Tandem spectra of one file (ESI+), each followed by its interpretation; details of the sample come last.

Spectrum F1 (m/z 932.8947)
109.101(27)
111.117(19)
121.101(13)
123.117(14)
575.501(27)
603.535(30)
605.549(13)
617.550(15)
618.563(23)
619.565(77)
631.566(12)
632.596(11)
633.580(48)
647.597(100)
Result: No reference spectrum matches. Formula: undetermined. Small ions: 123.117 C9H15+, 121.101 C9H13+, 111.117 C8H15+, 109.101 C8H13+. The spectrum may be mixed. Observed at 21.7 min. CE 30.

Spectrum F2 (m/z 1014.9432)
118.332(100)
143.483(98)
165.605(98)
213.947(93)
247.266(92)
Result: Tentative composition C65H124NO6+. A better scan would help confirm this. Some main peaks are unassigned, so the spectrum may be mixed. Observed at 21.6 min. CE 30.

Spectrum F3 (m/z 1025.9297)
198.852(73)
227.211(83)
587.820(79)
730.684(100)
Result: Tentative composition C66H122NO6+. What was isolated is the M+1 isotope of that ion. Observed at 21.7 min. CE 30.

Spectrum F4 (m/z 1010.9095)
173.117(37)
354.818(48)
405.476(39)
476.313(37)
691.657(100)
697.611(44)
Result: Tentative composition C65H120NO6+. Observed at 21.6 min. CE 30.
Peaks:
- m/z 173.117 C9H17O3+
- m/z 476.313 C28H44O6+•
- m/z 691.657 C45H87O4+
- m/z 697.611 C46H81O4+

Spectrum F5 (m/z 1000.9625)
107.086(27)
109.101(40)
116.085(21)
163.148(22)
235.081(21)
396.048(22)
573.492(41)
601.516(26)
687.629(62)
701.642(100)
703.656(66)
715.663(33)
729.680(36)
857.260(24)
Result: Tentative composition C65H126NO5+. The spectrum may be mixed. Observed at 21.7 min. CE 30.

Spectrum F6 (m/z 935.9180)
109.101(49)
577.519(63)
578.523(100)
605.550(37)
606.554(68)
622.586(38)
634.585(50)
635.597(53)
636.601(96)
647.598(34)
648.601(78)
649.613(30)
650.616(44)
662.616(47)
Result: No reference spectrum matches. Formula: undetermined. Small ions: 109.101 C8H13+. The spectrum may be mixed. Observed at 21.7 min. CE 30.

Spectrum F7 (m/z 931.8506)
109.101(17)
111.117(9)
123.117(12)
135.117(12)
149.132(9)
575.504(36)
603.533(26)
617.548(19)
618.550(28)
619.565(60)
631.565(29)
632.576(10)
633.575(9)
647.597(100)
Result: Tentative composition C59H112NO6+. The spectrum may be mixed. Observed at 21.6 min. CE 30.

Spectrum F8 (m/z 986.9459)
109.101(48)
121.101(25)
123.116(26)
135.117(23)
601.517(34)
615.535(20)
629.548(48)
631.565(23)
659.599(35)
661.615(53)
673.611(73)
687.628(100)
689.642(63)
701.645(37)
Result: Tentative composition C64H124NO5+. Another ion of the same compound would help confirm this. Estimated probability 0.65. The spectrum may be mixed. Observed at 21.7 min. CE 30.
Peaks:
- m/z 109.101 C8H13+
- m/z 121.101 C9H13+
- m/z 123.116 C9H15+
- m/z 135.117 C10H15+
- m/z 631.565 C41H75O4+
- m/z 673.611 C44H81O4+
- m/z 687.628 C45H83O4+
- m/z 689.642 C45H85O4+
- m/z 701.645 C46H85O4+

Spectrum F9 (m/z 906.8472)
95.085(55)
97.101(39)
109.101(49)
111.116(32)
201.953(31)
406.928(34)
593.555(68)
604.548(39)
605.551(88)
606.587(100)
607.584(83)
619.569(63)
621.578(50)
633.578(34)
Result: Composition C57H112NO6+; not identified further. The spectrum may be mixed. Observed at 21.7 min. CE 30.

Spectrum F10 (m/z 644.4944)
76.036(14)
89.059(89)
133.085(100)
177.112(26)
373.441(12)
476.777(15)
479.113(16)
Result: Ion C32H70NO11+, likely [M+NH4]+ of C32H66O11; structure open. Likely class: Organooxygen compounds. Estimated probability 0.85. Observed at 21.7 min. CE 30.
Structure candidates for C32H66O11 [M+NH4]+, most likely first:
- CCCCCCCCCCCCOCCOCCOCCOCCOCCOCCOCCOCCOCCOCCO: 0.37
- CC(C)CC(C)CC(CC(C)C)OCCOCCOCCOCCOCCOCCOCCOCCOCCOCCO: 0.06
- CCCCCCCCCCC(C)OCCOCCOCCOCCOCCOCCOCCOCCOCCOCCO (in silico): 0.04
- something else: 0.53
Peaks:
- m/z 89.059 C4H9O2+
- m/z 133.085 C6H13O3+
- m/z 177.112 C8H17O4+

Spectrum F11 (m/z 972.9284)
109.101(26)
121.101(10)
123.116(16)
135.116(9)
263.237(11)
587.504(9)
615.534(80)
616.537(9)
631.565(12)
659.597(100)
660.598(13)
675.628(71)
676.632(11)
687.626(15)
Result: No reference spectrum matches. Formula: undetermined. Small ions: 135.116 C10H15+, 123.116 C9H15+, 121.101 C9H13+, 109.101 C8H13+. The spectrum may be mixed. Observed at 21.6 min. CE 30.

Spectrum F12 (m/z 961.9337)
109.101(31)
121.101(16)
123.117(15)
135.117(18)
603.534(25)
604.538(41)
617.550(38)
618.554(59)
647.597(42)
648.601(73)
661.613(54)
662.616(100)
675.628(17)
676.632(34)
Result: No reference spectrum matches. Formula: undetermined. Small ions: 135.117 C10H15+, 123.117 C9H15+, 121.101 C9H13+, 109.101 C8H13+. The spectrum may be mixed. Observed at 21.7 min. CE 30.

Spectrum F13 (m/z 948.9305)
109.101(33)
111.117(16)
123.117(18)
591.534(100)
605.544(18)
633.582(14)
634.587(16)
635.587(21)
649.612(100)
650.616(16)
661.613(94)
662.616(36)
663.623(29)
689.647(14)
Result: Tentative composition C61H122NO5+. The spectrum may be mixed. Observed at 21.7 min. CE 30.

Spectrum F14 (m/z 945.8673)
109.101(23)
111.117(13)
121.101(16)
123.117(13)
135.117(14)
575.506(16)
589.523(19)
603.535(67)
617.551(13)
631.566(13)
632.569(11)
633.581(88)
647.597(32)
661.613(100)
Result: Tentative composition C60H114NO6+. The spectrum may be mixed. Observed at 21.7 min. CE 30.

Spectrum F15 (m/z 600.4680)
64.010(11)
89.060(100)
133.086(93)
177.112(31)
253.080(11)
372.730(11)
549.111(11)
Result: [M+NH4]+ of C30H62O10; probably Polidocanol, CCCCCCCCCCCCOCCOCCOCCOCCOCCOCCOCCOCCOCCO or a near isomer. Likely class: Organooxygen compounds. Estimated probability 0.86. Observed at 21.7 min. CE 30.
Structure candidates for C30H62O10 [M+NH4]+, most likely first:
- Polidocanol, CCCCCCCCCCCCOCCOCCOCCOCCOCCOCCOCCOCCOCCO: 0.86
- something else: 0.14
Peaks:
- m/z 89.060 C4H9O2+
- m/z 133.086 C6H13O3+
- m/z 177.112 C8H17O4+

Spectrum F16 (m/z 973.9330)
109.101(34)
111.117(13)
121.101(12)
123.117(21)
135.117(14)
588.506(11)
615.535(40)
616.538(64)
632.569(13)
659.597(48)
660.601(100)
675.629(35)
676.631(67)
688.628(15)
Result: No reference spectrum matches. Formula: undetermined. Small ions: 135.117 C10H15+, 123.117 C9H15+, 121.101 C9H13+, 111.117 C8H15+, 109.101 C8H13+. The spectrum may be mixed. Observed at 21.6 min. CE 30.

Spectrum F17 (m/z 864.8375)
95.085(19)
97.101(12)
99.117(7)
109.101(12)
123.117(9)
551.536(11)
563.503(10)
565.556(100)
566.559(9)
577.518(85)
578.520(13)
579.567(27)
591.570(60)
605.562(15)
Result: Tentative composition C55H110NO5+. A better scan would help confirm this. Observed at 21.7 min. CE 30.

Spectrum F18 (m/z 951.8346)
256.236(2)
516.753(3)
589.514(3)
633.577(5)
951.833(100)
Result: Tentative composition C60H112NaO6+. Estimated probability 0.57. Observed at 21.6 min. CE 30.
Peaks:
- m/z 589.514 C36H70NaO4+
- m/z 633.577 C39H78NaO4+
- m/z 951.833 C60H112NaO6+ precursor

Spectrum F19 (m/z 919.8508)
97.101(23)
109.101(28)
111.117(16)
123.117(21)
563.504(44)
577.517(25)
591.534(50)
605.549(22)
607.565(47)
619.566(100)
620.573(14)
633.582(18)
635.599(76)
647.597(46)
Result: Tentative composition C58H112NO6+. The spectrum may be mixed. Observed at 21.7 min. CE 30.

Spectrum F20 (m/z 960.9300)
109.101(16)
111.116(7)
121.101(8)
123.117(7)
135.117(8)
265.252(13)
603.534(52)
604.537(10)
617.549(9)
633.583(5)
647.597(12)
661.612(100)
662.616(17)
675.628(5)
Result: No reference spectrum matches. Formula: undetermined. Small ions: 135.117 C10H15+, 123.117 C9H15+, 121.101 C9H13+, 111.116 C8H15+, 109.101 C8H13+. The spectrum may be mixed. Observed at 21.7 min. CE 30.

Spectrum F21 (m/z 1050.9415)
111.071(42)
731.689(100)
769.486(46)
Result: Tentative composition C68H124NO6+. Observed at 21.7 min. CE 30.
Peaks:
- m/z 731.689 C48H91O4+

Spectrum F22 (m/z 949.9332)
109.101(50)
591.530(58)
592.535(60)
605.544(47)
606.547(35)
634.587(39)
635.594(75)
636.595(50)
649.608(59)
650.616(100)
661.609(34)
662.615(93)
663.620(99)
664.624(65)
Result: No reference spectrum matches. Formula: undetermined. Small ions: 109.101 C8H13+. The spectrum may be mixed. Observed at 21.7 min. CE 30.

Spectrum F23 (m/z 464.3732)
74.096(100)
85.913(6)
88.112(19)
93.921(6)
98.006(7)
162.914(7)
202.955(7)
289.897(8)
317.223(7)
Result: Tentative composition C28H50NO4+. Estimated probability 0.65. Observed at 21.7 min. CE 30.
Peaks:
- m/z 74.096 C4H12N+
- m/z 88.112 C5H14N+

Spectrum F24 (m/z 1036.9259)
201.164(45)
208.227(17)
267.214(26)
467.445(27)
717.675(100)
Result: Tentative composition C67H122NO6+. Observed at 21.7 min. CE 30.
Peaks:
- m/z 201.164 C15H21+
- m/z 467.445 C30H59O3+
- m/z 717.675 C47H89O4+

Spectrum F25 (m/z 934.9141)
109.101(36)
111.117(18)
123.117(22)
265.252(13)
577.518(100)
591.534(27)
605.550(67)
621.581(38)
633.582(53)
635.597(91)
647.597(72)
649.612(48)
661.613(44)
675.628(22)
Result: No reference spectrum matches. Formula: undetermined. Small ions: 123.117 C9H15+, 111.117 C8H15+, 109.101 C8H13+. The spectrum may be mixed. Observed at 21.7 min. CE 30.

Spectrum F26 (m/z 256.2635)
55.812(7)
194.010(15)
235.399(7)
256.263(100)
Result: Tentative composition C16H34NO+. A better scan would help confirm this. Observed at 21.7 min. CE 30.

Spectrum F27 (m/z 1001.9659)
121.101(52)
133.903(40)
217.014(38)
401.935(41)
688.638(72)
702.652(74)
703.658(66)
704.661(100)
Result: Composition C65H126NO5+; not identified further. What was isolated is the M+1 isotope of that ion. The spectrum may be mixed. Observed at 21.7 min. CE 30.

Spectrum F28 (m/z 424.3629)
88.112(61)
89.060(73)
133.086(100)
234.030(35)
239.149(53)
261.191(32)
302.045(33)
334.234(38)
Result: Tentative composition C22H50NO6+. Likely class: Organooxygen compounds. Estimated probability 0.75. Observed at 21.6 min. CE 30.
Peaks:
- m/z 239.149 C10H23O6+

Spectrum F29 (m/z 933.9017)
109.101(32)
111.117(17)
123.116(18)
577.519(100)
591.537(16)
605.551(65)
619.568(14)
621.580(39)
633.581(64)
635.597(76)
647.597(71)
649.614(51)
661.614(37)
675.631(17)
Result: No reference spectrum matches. Formula: undetermined. Small ions: 123.116 C9H15+, 111.117 C8H15+, 109.101 C8H13+. The spectrum may be mixed. Observed at 21.7 min. CE 30.

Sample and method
MS platform: Thermo Orbitrap ID-X Tribrid
Method: positive mode lipidomics, C18
Run type: pooled QC
Run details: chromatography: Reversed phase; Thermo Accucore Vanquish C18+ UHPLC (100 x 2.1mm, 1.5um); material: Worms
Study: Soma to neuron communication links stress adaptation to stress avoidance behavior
